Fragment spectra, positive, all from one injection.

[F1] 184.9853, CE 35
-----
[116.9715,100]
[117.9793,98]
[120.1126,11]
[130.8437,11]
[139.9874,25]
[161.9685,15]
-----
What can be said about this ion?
Likely inorganic or metal-containing ion. Estimated probability 0.80. RT = 246 s

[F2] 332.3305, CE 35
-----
[82.9442,15]
[91.0540,65] "C7H7+"
[240.2682,27] "C16H34N+ (C7H8 lost)"
[332.3307,100] "precursor"
-----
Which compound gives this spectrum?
[M]+ of C23H42N; a weak lead is Benzyl-dimethyl-tetradecylammonium, CCCCCCCCCCCCCC[N+](C)(C)Cc1ccccc1 or something close to it. Estimated probability 0.67. RT = 244 s.
Possible structures (probability): Benzyl-dimethyl-tetradecylammonium, CCCCCCCCCCCCCC[N+](C)(C)Cc1ccccc1 as [M]+: 32%; Piptamine(antibiotic), CCCCCCCCCCCCCCCN(C)Cc1ccccc1 as [M+H]+: 4%; N-benzyl-14-methylpentadecan-1-amine, CC(C)CCCCCCCCCCCCCNCc1ccccc1 as [M+H]+: 3%; none of these: 61%

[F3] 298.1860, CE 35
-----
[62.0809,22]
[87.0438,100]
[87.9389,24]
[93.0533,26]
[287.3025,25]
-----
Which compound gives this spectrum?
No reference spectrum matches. Tentative formulas, best first: C12H28NO7+ (51% of fragment height). RT = 251 s

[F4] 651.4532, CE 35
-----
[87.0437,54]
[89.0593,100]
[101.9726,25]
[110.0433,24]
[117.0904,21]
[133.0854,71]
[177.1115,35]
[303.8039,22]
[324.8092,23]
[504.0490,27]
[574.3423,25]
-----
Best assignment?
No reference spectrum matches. Formula: undetermined. The spectrum may be mixed. RT = 257 s

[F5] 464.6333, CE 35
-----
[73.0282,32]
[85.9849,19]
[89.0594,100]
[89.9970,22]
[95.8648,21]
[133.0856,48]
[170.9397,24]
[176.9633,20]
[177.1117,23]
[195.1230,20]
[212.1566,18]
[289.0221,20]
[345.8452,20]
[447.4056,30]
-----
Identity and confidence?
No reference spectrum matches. Formula: undetermined. The spectrum may be mixed. RT = 243 s

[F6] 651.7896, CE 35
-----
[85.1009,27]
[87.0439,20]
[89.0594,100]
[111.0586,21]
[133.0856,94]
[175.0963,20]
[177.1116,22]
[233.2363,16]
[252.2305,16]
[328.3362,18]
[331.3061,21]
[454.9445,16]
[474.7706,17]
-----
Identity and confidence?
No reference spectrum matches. Formula: undetermined. The spectrum may be mixed. RT = 265 s

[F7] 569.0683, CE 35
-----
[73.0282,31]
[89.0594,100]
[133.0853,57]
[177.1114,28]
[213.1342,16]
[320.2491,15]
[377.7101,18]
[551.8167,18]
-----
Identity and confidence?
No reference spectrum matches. Formula: undetermined. The spectrum may be mixed. RT = 247 s

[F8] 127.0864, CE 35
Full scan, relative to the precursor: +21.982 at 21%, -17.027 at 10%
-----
[61.6763,9]
[63.4082,9]
[65.1735,9]
[76.1334,9]
[85.0758,100] "C4H9N2+ (C2H2O lost)"
[90.9594,9]
[94.2483,10]
-----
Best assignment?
Ion C6H11N2O+, likely [M+H]+ of C6H10N2O; structure open. Estimated probability 0.88. RT = 253 s

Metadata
Acquired on: Obitrap ID-X Tribrid
Method: HILIC, positive ESI, metabolomics
Run type: blank
Study: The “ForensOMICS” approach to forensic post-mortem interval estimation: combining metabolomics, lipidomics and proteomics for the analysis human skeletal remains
